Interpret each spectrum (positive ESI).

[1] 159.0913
BIG PEAKS [20-100%]: 115.056 117.056 [C8H7N+•] 130.064 [C9H8N+ loss of CH3N] 132.079
MID-SIZE PEAKS [5-20%]: 91.055 [C7H7+ loss of C3H4N2] 105.068 106.076 116.051 131.067 133.089 140.055 142.069 143.070 159.092
ID: Likely formula C10H10N2 ([M+H]+, ion C10H11N2+). Likely class: Indoles and derivatives. This scan alone may not settle the call. Retention time: 52 s.
Structure candidates for C10H10N2 [M+H]+, most likely first: 1,2,3,4-tetrahydropyrrolo[2,3-b]indole, c1ccc2c3c([nH]c2c1)NCC3, p=0.35; 3-(aziridin-2-yl)-1H-indole, c1ccc2c(C3CN3)c[nH]c2c1, p=0.13; 2-(1H-indol-3-yl)ethanimine, N=CCc1c[nH]c2ccccc12, p=0.07; something else, p=0.45

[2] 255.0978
BIG PEAKS [20-100%]: 120.080 [C8H10N+] 129.070 [C10H9+] 164.071 [C9H10NO2+ loss of C2H5NO3] 191.078
MID-SIZE PEAKS [5-20%]: 103.056 104.057 115.056 117.074 118.064 128.060 144.082 147.095 165.072 172.073
ID: Tentative composition C11H15N2O5+. Retention time: 57 s.

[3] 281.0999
BIG PEAKS [20-100%]: 136.062 [C5H6N5+] 162.040 [C6H4N5O+]
MID-SIZE PEAKS [5-20%]: 119.045 [C3H7N2O3+] 120.080 123.047 137.067 138.131 140.081 [C6H10N3O+] 151.039 163.041 166.091 183.114 195.028 221.089
ID: Tentative composition C10H13N6O4+. Retention time: 57 s.

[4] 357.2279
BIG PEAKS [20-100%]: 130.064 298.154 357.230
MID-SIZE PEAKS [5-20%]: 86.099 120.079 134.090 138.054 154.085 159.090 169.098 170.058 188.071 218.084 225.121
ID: Precursor loses C3H9N to 298.154. Low-mass fragments fit 159.090 C10H11N2+. Formula candidates: C20H29N4O2+ 0.24. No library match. Retention time: 60 s.

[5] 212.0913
BIG PEAKS [20-100%]: 124.075 [C7H10NO+ loss of C3H4O3] 136.098 166.086 [C9H12NO2+ loss of CH2O2] 167.085
MID-SIZE PEAKS [5-20%]: 105.027 106.063 122.060 [C7H8NO+ loss of C3H6O3] 135.091 146.022 148.073 149.079 151.125 152.126 165.141
ID: Likely formula C10H13NO4 ([M+H]+, ion C10H14NO4+). Retention time: 63 s.

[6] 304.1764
BIG PEAKS [20-100%]: 120.079 172.111 [C12H14N+] 200.106 [C13H14NO+] 217.134 [C13H17N2O+ loss of C2H5N3O] 245.128 [C14H17N2O2+ loss of CH5N3]
MID-SIZE PEAKS [5-20%]: 91.055 112.116 130.065 [C9H8N+] 131.052 147.093 175.088 246.129 287.151 [C15H19N4O2+ loss of NH3] 304.177 [C15H22N5O2+ precursor]
ID: Likely N=C(N)NCCCC1NC(=O)C(Cc2ccccc2)NC1=O or a close isomer (C15H21N5O2, [M+H]+). Likely class: Carboxylic acids and derivatives. Retention time: 71 s.
Structure candidates for C15H21N5O2 [M+H]+, most likely first: N=C(N)NCCCC1NC(=O)C(Cc2ccccc2)NC1=O, p=0.75; something else, p=0.25

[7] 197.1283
BIG PEAKS [20-100%]: 106.065 [C7H8N+ loss of C3H9NO2] 134.097 [C9H12N+ loss of CH5NO2]
MID-SIZE PEAKS [5-20%]: 84.082 103.057 105.050 118.063 119.073 [C8H9N+•] 120.078 131.975 132.081 [C9H10N+ loss of CH7NO2] 133.077 135.100
SMALL PEAKS [0-5%]: 92.046 194.010
ID: [M+H]+ of C10H16N2O2; best candidate, uncertain: alpha-Amino-1H-pyrrole-1-hexanoic acid, NC(CCCCn1cccc1)C(=O)O. Likely class: Carboxylic acids and derivatives. This scan alone may not settle the call. Retention time: 75 s.
Structure candidates for C10H16N2O2 [M+H]+, most likely first: alpha-Amino-1H-pyrrole-1-hexanoic acid, NC(CCCCn1cccc1)C(=O)O, p=0.54; 2-amino-6-(1H-pyrrol-2-yl)hexanoic acid, NC(CCCCc1ccc[nH]1)C(=O)O, p=0.04; something else, p=0.42

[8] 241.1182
BIG PEAKS [20-100%]: 134.096 [C9H12N+]
MID-SIZE PEAKS [5-20%]: 84.081 [C5H10N+] 119.072 132.079 135.100
SMALL PEAKS [0-5%]: 106.064 [C7H8N+]
ID: Tentative composition C11H17N2O4+. This scan alone may not settle the call. Retention time: 75 s.

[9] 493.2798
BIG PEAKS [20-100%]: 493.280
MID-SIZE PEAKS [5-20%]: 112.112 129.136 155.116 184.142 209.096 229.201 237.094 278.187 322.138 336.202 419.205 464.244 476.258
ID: Tentative composition C28H37N4O4+. The call may need more than this one scan. Retention time: 86 s.

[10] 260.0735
BIG PEAKS [20-100%]: 133.010 [C8H5S+] 242.063 [C14H12NOS+ loss of H2O] 260.074 [C14H14NO2S+ precursor]
MID-SIZE PEAKS [5-20%]: 174.036 [C10H8NS+ loss of C4H6O2] 216.082
SMALL PEAKS [0-5%]: 121.011 [C7H5S+] 147.026 [C9H7S+] 151.022 [C8H7OS+] 161.005 [C9H5OS+ loss of C5H9NO] 173.025 175.043 199.057 [C13H11S+ loss of CH3NO2] 219.034 243.068
ID: [M+H]+ of C14H13NO2S; best candidate, uncertain: O=C(O)c1nc(CC2CC2)sc1-c1ccccc1. Retention time: 102 s.
Structure candidates for C14H13NO2S [M+H]+, most likely first: O=C(O)c1nc(CC2CC2)sc1-c1ccccc1, p=0.55; O=C(O)c1sc(CC2CC2)nc1-c1ccccc1, p=0.08; CC1CC1c1nc(-c2ccccc2)c(C(=O)O)s1, p=0.07; something else, p=0.30

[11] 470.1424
BIG PEAKS [20-100%]: 176.055 [C6H10NO5+] 295.092 296.094 313.106
MID-SIZE PEAKS [5-20%]: 108.050 120.043 [C7H6NO+] 166.067 178.046 231.102 [C14H15O3+] 299.095 300.064 301.043 323.085 [C14H15N2O7+] 341.108
ID: Likely formula C20H19N7O7 ([M+H]+, ion C20H20N7O7+). Likely class: Carboxylic acids and derivatives. Retention time: 109 s.
Structure candidates for C20H19N7O7 [M+H]+, most likely first: N=c1nc(O)c2nc(CN(C=O)c3ccc(C(=O)NC(CCC(=O)O)C(=O)O)cc3)cnc2[nH]1, p=0.30; Nc1nc2ncc(CNc3ccc(C(=O)NC(CCC(=O)OC=O)C(=O)O)cc3)nc2c(=O)[nH]1, p=0.05; Nc1nc2ncc(CNc3ccc(C(=O)N(C=O)C(CCC(=O)O)C(=O)O)cc3)nc2c(=O)[nH]1, p=0.05; something else, p=0.60

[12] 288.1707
BIG PEAKS [20-100%]: 130.064 [C9H8N+] 156.080 [C11H10N+] 168.080 [C12H10N+] 183.091 [C12H11N2+] 184.094 229.094
MID-SIZE PEAKS [5-20%]: 115.058 129.069 [C10H9+] 144.080 [C10H10N+] 157.085 169.075 [C11H9N2+] 185.107 [C12H13N2+] 204.078 230.102
ID: Tentative composition C16H22N3O2+. Retention time: 124 s.

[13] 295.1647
BIG PEAKS [20-100%]: 133.074 195.113 [C10H15N2O2+] 295.164 [C15H23N2O4+ precursor]
MID-SIZE PEAKS [5-20%]: 96.064 107.062 128.037 134.079 152.067 177.130 185.077 196.116 222.080 230.076
SMALL PEAKS [0-5%]: 160.094
ID: Likely formula C15H22N2O4 ([M+H]+, ion C15H23N2O4+). Retention time: 128 s.

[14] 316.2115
BIG PEAKS [20-100%]: 102.090 [C5H12NO+] 123.117 [C9H15+] 149.060 [C9H9O2+]
MID-SIZE PEAKS [5-20%]: 105.032 [C7H5O+] 110.070 147.113 151.109 182.083 185.067 207.067 221.073 229.056 299.202 316.210 [C16H30NO5+ precursor]
ID: Likely formula C16H29NO5 ([M+H]+, ion C16H30NO5+). This scan alone may not settle the call. Retention time: 128 s.
Structure candidates for C16H29NO5 [M+H]+, most likely first: COC(=O)CCC(=O)OCCN1C(C)(C)CC(O)CC1(C)C, p=0.09; CC1(C)CC(OC(=O)CCCC(=O)O)CC(C)(C)N1CCO (in silico), p=0.03; something else, p=0.88

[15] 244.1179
BIG PEAKS [20-100%]: 134.095 138.092 [C8H12NO+] 180.102 [C10H14NO2+ loss of CH2O2 + H2O]
MID-SIZE PEAKS [5-20%]: 96.047 105.071 107.057 112.053 120.083 124.112 [C8H14N+] 136.111 139.093 152.114 176.122 181.108
ID: Tentative composition C11H18NO5+. Retention time: 135 s.
Structure candidates for C11H17NO5 [M+H]+, most likely first: CC1(O)N(CC(=O)O)C(=O)OC12CCCCC2, p=0.15; C=C(C)C12COC(O1)C(NC(C)=O)C(O)C2O, p=0.03; something else, p=0.82

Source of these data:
Organism or sample type: Mus musculus
MS platform: impact
Health: healthy
Extract: methanol-water (1:1)
Material: caecum tissue
Method: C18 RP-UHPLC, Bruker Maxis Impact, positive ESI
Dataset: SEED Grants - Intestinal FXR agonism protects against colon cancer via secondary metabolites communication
